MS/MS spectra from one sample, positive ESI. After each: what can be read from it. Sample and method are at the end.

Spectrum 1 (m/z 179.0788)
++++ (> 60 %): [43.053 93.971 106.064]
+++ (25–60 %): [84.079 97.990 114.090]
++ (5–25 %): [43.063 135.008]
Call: Composition C7H12N2NaO2+; not identified further. This ion alone may not settle the call. Observed at 1.4 min.

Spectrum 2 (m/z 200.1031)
++++ (> 60 %): [44.049 [C2H6N+]]
+++ (25–60 %): [43.017 [C2H3O+] 70.065 [C4H8N+] 83.061 [C4H7N2+]]
++ (5–25 %): [43.054 [C3H7+] 45.033 [C2H5O+] 55.055 [C4H7+] 56.013 [C2H2NO+] 56.049 [C3H6N+] 69.033 [C4H5O+] 69.045 [C3H5N2+] 71.067 86.061 [C4H8NO+] 93.057 [C6H7N+•]]
Call: Best ion formula, uncertain: C8H14N3O3+. This scan alone may not settle the call. Observed at 1.3 min.

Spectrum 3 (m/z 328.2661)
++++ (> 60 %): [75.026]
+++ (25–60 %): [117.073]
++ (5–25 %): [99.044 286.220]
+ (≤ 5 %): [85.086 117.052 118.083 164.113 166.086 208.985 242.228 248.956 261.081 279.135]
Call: Neutral losses: C3H6 to 286.220. Ranked ion formulas (unconfirmed): C19H38NOS+ 0.22. Observed at 1.4 min.

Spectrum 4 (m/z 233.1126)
++++ (> 60 %): [72.080 [C4H10N+]]
+++ (25–60 %): [74.023 [C2H4NO2+]]
++ (5–25 %): [46.027 70.028 [C3H4NO+] 116.070 [C5H10NO2+] 118.086 [C5H12NO2+] 187.107 [C8H15N2O3+ loss of CH2O2]]
+ (≤ 5 %): [55.055 85.041 86.098 111.058 145.985 160.075 170.082]
Call: Tentatively Aspartyl-Valine, CC(C)C(NC(=O)C(N)CC(=O)O)C(=O)O or a related isomer (C9H16N2O5, [M+H]+). Observed at 1.2 min.
Ranked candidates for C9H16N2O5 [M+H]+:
CC(C)C(NC(=O)CC(N)C(=O)O)C(=O)O (13%)
Aspartyl-Valine, CC(C)C(NC(=O)C(N)CC(=O)O)C(=O)O (13%)
something else (74%)

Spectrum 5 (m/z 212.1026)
++++ (> 60 %): [44.049 [C2H6N+] 70.065 [C4H8N+]]
++ (5–25 %): [43.017 [C2H3O+] 44.012 55.029 [C2H3N2+] 57.034 [C3H5O+] 67.043 68.049 [C4H6N+] 70.028 [C3H4NO+] 71.049 [C4H7O+] 81.035 96.056 [C4H6N3+] 110.058 138.102 [C7H12N3+ loss of C2H2O3]]
Call: Best ion formula, uncertain: C9H14N3O3+. Observed at 1.3 min.

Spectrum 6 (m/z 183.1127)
++++ (> 60 %): [183.112 [C9H15N2O2+ precursor]]
+++ (25–60 %): [97.076 [C5H9N2+ loss of C4H6O2]]
++ (5–25 %): [83.060 [C4H7N2+] 87.044 [C4H7O2+ loss of C5H8N2] 97.970 141.959]
+ (≤ 5 %): [43.018 [C2H3O+] 45.036 55.052 83.049 [C5H7O+] 108.941 137.072 165.066]
Call: Best ion formula, uncertain: C9H15N2O2+. Observed at 1.5 min.
Ranked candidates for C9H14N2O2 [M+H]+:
4-(4,5-dimethylimidazol-1-yl)butanoic acid, Cc1ncn(CCCC(=O)O)c1C (13%)
something else (87%)

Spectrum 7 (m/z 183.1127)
++++ (> 60 %): [183.113 [C9H15N2O2+ precursor]]
+++ (25–60 %): [97.076 [C5H9N2+ loss of C4H6O2]]
++ (5–25 %): [83.059 87.045 [C4H7O2+ loss of C5H8N2] 97.968 101.059 [C5H9O2+ loss of C4H6N2]]
+ (≤ 5 %): [55.055 [C4H7+] 58.064 [C3H8N+] 68.982 98.007 127.014 136.931 155.046 165.075]
Call: Best ion formula, uncertain: C9H15N2O2+. This scan alone may not settle the call. Observed at 1.4 min.

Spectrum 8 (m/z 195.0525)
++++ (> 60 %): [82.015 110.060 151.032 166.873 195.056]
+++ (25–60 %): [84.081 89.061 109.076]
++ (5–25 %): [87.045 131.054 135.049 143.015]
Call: Low-mass fragments fit 87.045 C4H7O2+, 84.081 C5H10N+. Commonly read as 84.081 (lysine or pipecolate immonium), though other structures fit. Observed at 1.4 min.

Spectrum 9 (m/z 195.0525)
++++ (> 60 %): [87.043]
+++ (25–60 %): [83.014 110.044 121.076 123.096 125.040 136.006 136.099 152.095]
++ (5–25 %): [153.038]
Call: Composition C7H12KN2O2+; not identified further. This ion alone may not settle the call. Observed at 1.4 min.

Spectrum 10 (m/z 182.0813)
++++ (> 60 %): [45.033 [C2H5O+]]
+++ (25–60 %): [41.038 [C3H5+] 43.018 [C2H3O+] 68.049 [C4H6N+] 96.044 [C5H6NO+ loss of C4H6O2]]
++ (5–25 %): [44.997 [CHO2+] 69.033 [C4H5O+] 78.033 [C5H4N+] 87.044 [C4H7O2+ loss of C5H5NO]]
+ (≤ 5 %): [56.963 59.048 65.038 81.070 116.048]
Call: Best ion formula, uncertain: C9H12NO3+. Observed at 1.2 min.
Ranked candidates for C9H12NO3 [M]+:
O=C(O)CCC[n+]1cccc(O)c1 (in silico) (18%)
something else (82%)

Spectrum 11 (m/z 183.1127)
++++ (> 60 %): [43.017 [C2H3O+] 83.060 [C4H7N2+]]
+++ (25–60 %): [41.038 [C3H5+] 43.054 [C3H7+] 45.033 [C2H5O+] 55.054 [C4H7+] 56.049 [C3H6N+] 56.941 59.048 [C3H7O+] 70.065 [C4H8N+]]
++ (5–25 %): [42.035 [C2H4N+] 95.061 [C5H7N2+ loss of C4H8O2] 96.070 97.075 [C5H9N2+ loss of C4H6O2]]
Call: Best ion formula, uncertain: C9H15N2O2+. Observed at 1.4 min.
Ranked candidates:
C[n+]1ccn(CCCCC(=O)O)c1 as [M]+ (in silico) (9%)
4-(2,3-dimethylimidazol-3-ium-1-yl)butanoate, Cc1n(CCCC(=O)[O-])cc[n+]1C as [M]+ (5%)
something else (86%)

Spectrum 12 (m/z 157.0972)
++++ (> 60 %): [70.065 [C4H8N+ loss of C3H5NO2]]
++ (5–25 %): [43.017 [C2H3O+] 43.054 [C3H7+]]
+ (≤ 5 %): [41.039 55.055 97.075]
Call: Ion C7H13N2O2+, likely [M+H]+ of C7H12N2O2; structure open. Observed at 1.3 min.
Ranked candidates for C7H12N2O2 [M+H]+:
CC(=O)NC1CCCNC1=O (7%)
1-acetylpyrrolidine-2-carboxamide, CC(=O)N1CCCC1C(N)=O (4%)
something else (89%)

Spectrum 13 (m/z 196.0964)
++++ (> 60 %): [43.017 [C2H3O+] 45.033 [C2H5O+]]
+++ (25–60 %): [67.041 83.048 [C5H7O+] 110.060 [C6H8NO+ loss of C4H6O2]]
++ (5–25 %): [41.039 [C3H5+] 80.945 87.044 [C4H7O2+] 92.048 [C6H6N+] 94.045 95.050 [C6H7O+] 109.074 111.043 [C6H7O2+ loss of C4H7NO] 122.081]
Call: Ion C10H14NO3+, likely [M+H]+ of C10H13NO3; structure open. Observed at 1.5 min.
Ranked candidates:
Cc1ccc(C=NCCCC(=O)O)o1 as [M+H]+ (in silico) (7%)
4-[[5-(hydroxymethyl)furan-2-yl]methylamino]butanoic acid, O=C(O)CCCNCc1ccc(CO)o1 as [M+H-H2O]+ (4%)
something else (89%)

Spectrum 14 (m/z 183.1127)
++++ (> 60 %): [45.033 [C2H5O+] 56.049 [C3H6N+] 83.060 [C4H7N2+]]
+++ (25–60 %): [43.017 [C2H3O+] 55.054 [C4H7+] 56.941 97.075 [C5H9N2+ loss of C4H6O2]]
++ (5–25 %): [41.037 42.033 [C2H4N+] 63.941 68.964 70.065 [C4H8N+] 72.935 123.945]
Call: Best ion formula, uncertain: C9H15N2O2+. Observed at 1.5 min.
Ranked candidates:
C[n+]1ccn(CCCCC(=O)O)c1 as [M]+ (in silico) (9%)
4-(2,3-dimethylimidazol-3-ium-1-yl)butanoate, Cc1n(CCCC(=O)[O-])cc[n+]1C as [M]+ (5%)
something else (86%)

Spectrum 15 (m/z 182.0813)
++++ (> 60 %): [45.033 [C2H5O+]]
+++ (25–60 %): [43.018 [C2H3O+] 96.044 [C5H6NO+ loss of C4H6O2]]
++ (5–25 %): [41.038 [C3H5+] 42.009 44.996 [CHO2+] 55.053 67.041 70.065 [C4H8N+] 78.034 [C5H4N+] 80.048 [C5H6N+] 82.065 [C5H8N+] 107.073 110.060 [C6H8NO+ loss of C3H4O2]]
Call: Best ion formula, uncertain: C9H12NO3+. Observed at 1.3 min.
Ranked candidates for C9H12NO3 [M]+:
O=C(O)CCC[n+]1cccc(O)c1 (in silico) (18%)
something else (82%)

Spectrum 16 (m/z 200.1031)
++++ (> 60 %): [44.049 [C2H6N+]]
+++ (25–60 %): [43.018 [C2H3O+] 45.033 [C2H5O+]]
++ (5–25 %): [41.038 [C3H5+] 43.029 56.049 [C3H6N+] 67.055 [C5H7+] 69.033 [C4H5O+] 70.030 70.065 [C4H8N+] 81.057 82.979 86.060 [C4H8NO+] 87.043]
Call: Best ion formula, uncertain: C8H14N3O3+. This scan alone may not settle the call. Observed at 1.2 min.

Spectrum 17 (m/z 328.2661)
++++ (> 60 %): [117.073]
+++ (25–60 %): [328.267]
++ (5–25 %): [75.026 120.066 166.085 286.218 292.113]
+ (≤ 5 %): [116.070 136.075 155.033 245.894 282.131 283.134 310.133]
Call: Low-mass fragments fit 120.066 C4H10NO3+. Ranked ion formulas (unconfirmed): C19H38NOS+ 0.20. Observed at 1.4 min.

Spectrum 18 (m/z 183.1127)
++++ (> 60 %): [83.060 [C4H7N2+] 97.076 [C5H9N2+ loss of C4H6O2]]
+++ (25–60 %): [43.018 [C2H3O+] 87.044 [C4H7O2+ loss of C5H8N2]]
++ (5–25 %): [45.033 [C2H5O+] 55.054 [C4H7+] 56.942 59.048 [C3H7O+] 183.111 [C9H15N2O2+ precursor]]
+ (≤ 5 %): [56.049 62.017 70.064 108.066 123.089]
Call: Best ion formula, uncertain: C9H15N2O2+. Observed at 1.5 min.

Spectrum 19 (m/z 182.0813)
++++ (> 60 %): [182.081 [C9H12NO3+ precursor]]
+++ (25–60 %): [87.044 [C4H7O2+ loss of C5H5NO] 96.044 [C5H6NO+ loss of C4H6O2]]
++ (5–25 %): [110.059 164.072]
+ (≤ 5 %): [43.016 45.033 [C2H5O+] 69.033 [C4H5O+] 123.042 136.076 [C8H10NO+ loss of CH2O2] 140.964 141.002 154.096 165.053]
Call: Ion C9H12NO3+, likely [M+H]+ of C9H11NO3; structure open. Observed at 1.3 min.

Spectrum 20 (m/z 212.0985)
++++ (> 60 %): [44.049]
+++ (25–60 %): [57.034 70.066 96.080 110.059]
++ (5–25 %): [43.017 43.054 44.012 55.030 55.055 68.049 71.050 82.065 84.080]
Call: Low-mass fragments fit 84.080 C5H10N+, 68.049 C4H6N+, 55.030 C2H3N2+, 44.049 C2H6N+, 43.017 C2H3O+. Commonly read as 84.080 (lysine or pipecolate immonium), though other structures fit. Observed at 1.2 min.

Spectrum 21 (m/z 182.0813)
++++ (> 60 %): [41.038 [C3H5+] 45.033 [C2H5O+] 63.942]
+++ (25–60 %): [42.033 [C2H4N+] 67.041 78.965 82.065 [C5H8N+] 105.045 110.058]
++ (5–25 %): [43.018 [C2H3O+] 55.016 90.046 [C7H6+•] 96.043 109.074]
Call: Ion C9H12NO3+, likely [M+H]+ of C9H11NO3; structure open. Observed at 1.3 min.

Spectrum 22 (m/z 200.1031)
++++ (> 60 %): [44.049 [C2H6N+] 87.043 [C4H7O2+] 154.097 [C7H12N3O+ loss of CH2O2]]
+++ (25–60 %): [43.018 [C2H3O+] 182.092 [C8H12N3O2+ loss of H2O]]
++ (5–25 %): [41.037 45.033 [C2H5O+] 69.031 86.058 111.055 [C5H7N2O+ loss of C3H7NO2] 114.066 [C4H8N3O+ loss of C4H6O2] 137.070 [C7H9N2O+ loss of CH5NO2] 200.101 [C8H14N3O3+ precursor]]
+ (≤ 5 %): [83.061 [C4H7N2+]]
Call: Best ion formula, uncertain: C8H14N3O3+. Observed at 1.2 min.

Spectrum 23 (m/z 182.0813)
++++ (> 60 %): [43.018 [C2H3O+] 45.033 [C2H5O+] 110.060 [C6H8NO+ loss of C3H4O2] 182.082 [C9H12NO3+ precursor]]
+++ (25–60 %): [73.027 87.044 [C4H7O2+ loss of C5H5NO] 93.961 96.044 [C5H6NO+ loss of C4H6O2] 108.045 [C6H6NO+ loss of C3H6O2] 108.975 136.076 [C8H10NO+ loss of CH2O2]]
++ (5–25 %): [86.057 108.080 [C7H10N+ loss of C2H2O3] 123.045]
Call: Ion C9H12NO3+, likely [M+H]+ of C9H11NO3; structure open. Observed at 1.3 min.

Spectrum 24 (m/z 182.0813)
++++ (> 60 %): [43.018 [C2H3O+] 45.033 [C2H5O+]]
+++ (25–60 %): [41.038 [C3H5+] 96.044 [C5H6NO+ loss of C4H6O2]]
++ (5–25 %): [44.996 [CHO2+] 68.049 [C4H6N+] 78.033 [C5H4N+]]
+ (≤ 5 %): [44.048 83.061 87.045 [C4H7O2+ loss of C5H5NO] 94.028 106.064 136.022 137.028]
Call: Best ion formula, uncertain: C9H12NO3+. Observed at 1.2 min.
Ranked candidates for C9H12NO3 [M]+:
O=C(O)CCC[n+]1cccc(O)c1 (in silico) (18%)
something else (82%)

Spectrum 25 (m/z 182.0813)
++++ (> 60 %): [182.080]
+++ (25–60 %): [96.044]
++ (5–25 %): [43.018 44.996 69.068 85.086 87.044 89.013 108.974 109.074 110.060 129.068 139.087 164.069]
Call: Ion C9H12NO3+, likely [M+H]+ of C9H11NO3; structure open. Observed at 1.3 min.

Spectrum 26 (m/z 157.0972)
++++ (> 60 %): [115.086 [C5H11N2O+ loss of C2H2O]]
++ (5–25 %): [70.065 [C4H8N+ loss of C3H5NO2] 157.097 [C7H13N2O2+ precursor]]
+ (≤ 5 %): [97.076 111.054 139.086 [C7H11N2O+ loss of H2O]]
Call: Ion C7H13N2O2+, likely [M+H]+ of C7H12N2O2; structure open. Observed at 1.4 min.
Ranked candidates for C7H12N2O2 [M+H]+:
CC(=O)NC1CCCNC1=O (33%)
something else (67%)

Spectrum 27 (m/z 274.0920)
++++ (> 60 %): [84.044 [C4H6NO+]]
+++ (25–60 %): [97.028 [C5H5O2+]]
++ (5–25 %): [41.038 [C3H5+] 43.018 [C2H3O+] 57.033 [C3H5O+] 69.033 [C4H5O+] 70.066 [C4H8N+] 81.035 85.038 108.045 [C6H6NO+] 136.037 146.061 [C9H8NO+] 149.046 228.135]
Call: Composition C11H16NO7+; not identified further. This scan alone may not settle the call. Observed at 1.2 min.
Ranked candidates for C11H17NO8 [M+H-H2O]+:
N-Fructosyl pyroglutamate, O=C(O)C1CCC(=O)N1CC1(O)OC(CO)C(O)C1O (11%)
O=C(O)C1CCC(=O)N1CC1(O)OCC(O)C(O)C1O (6%)
O=C(CN1C(=O)CCC1C(=O)O)C(O)C(O)C(O)CO (4%)
something else (79%)

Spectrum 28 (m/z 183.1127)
++++ (> 60 %): [183.112 [C9H15N2O2+ precursor]]
++ (5–25 %): [83.060 [C4H7N2+] 87.044 [C4H7O2+ loss of C5H8N2] 97.076 [C5H9N2+ loss of C4H6O2] 97.968]
+ (≤ 5 %): [43.017 [C2H3O+] 45.033 [C2H5O+] 55.055 [C4H7+] 70.065 [C4H8N+] 101.059 [C5H9O2+ loss of C4H6N2] 137.072 138.053 141.956 147.056]
Call: Best ion formula, uncertain: C9H15N2O2+. Observed at 1.5 min.
Ranked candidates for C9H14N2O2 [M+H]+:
4-(4,5-dimethylimidazol-1-yl)butanoic acid, Cc1ncn(CCCC(=O)O)c1C (13%)
something else (87%)

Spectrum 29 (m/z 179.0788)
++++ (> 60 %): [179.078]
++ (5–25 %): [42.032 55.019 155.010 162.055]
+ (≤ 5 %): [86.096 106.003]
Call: Composition C7H12N2NaO2+; not identified further. This ion alone may not settle the call. Observed at 1.4 min.

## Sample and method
Source: Penicillium atrosanguineum
Instrument: 6545 Q-TOF LC/MS
Preparation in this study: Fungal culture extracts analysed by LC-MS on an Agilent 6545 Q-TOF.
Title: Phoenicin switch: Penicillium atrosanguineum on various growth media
